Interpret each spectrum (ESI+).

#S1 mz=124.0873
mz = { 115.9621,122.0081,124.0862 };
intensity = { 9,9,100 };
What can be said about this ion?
Best ion formula, uncertain: C6H10N3+. A better scan would help confirm this. Eluted at 10.3 min.

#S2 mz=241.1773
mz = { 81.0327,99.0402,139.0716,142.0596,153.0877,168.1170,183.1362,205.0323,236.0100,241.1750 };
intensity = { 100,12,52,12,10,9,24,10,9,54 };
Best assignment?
Formula: undetermined. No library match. Eluted at 6.1 min.

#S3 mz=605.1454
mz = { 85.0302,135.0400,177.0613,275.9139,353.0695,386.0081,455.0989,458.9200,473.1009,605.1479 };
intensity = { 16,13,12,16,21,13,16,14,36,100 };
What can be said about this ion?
Losses from the precursor: C5H8O4 to 473.1009. Best ion formula, uncertain: C26H30NaO15+. A better scan would help confirm this. Eluted at 1.8 min.

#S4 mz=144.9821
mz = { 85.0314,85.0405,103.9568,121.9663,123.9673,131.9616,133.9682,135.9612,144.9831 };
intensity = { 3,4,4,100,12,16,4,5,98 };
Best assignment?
Reads as inorganic or metal-containing ion. Eluted at 12.0 min.

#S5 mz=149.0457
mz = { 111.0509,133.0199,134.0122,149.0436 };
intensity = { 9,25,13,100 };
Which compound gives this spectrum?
Best ion formula, uncertain: C5H9O5+. A better scan would help confirm this. Eluted at 2.4 min.

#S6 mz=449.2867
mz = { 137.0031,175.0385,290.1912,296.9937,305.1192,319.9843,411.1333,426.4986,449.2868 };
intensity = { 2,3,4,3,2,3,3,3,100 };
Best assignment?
Composition C24H42NaO6+; not identified further. Another ion of the same compound would help confirm this. Eluted at 7.6 min.

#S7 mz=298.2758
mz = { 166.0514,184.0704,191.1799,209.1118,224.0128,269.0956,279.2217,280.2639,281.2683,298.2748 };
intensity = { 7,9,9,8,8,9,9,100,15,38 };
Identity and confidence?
Losses from the precursor: H2O to 280.2639. Best ion formula, uncertain: C18H36NO2+. Eluted at 6.2 min.

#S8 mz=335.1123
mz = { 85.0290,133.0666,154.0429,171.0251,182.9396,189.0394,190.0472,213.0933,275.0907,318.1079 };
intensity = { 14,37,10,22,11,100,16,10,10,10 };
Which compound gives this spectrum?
Losses from the precursor: C2H4O2 to 275.0907. Best ion formula, uncertain: C17H19O7+. Another ion of the same compound would help confirm this. Eluted at 2.6 min.

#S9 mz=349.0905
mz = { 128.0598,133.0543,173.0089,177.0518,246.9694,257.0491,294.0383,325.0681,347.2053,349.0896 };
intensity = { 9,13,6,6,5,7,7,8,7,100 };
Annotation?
Composition C15H18NaO8+; not identified further. Another ion of the same compound would help confirm this. Eluted at 1.5 min.

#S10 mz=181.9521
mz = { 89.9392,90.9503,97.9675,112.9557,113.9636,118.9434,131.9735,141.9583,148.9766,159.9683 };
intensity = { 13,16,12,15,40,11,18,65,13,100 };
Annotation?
Reads as inorganic or metal-containing ion. Eluted at 15.0 min.

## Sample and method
Organism or sample type: Citrus sinensis
MS platform: maXis 4G
Extract: ethanol (100%)
Material: leaf
Dataset: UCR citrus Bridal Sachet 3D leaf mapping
Tags: citrus, orange, HLB, greening, leaf
MassIVE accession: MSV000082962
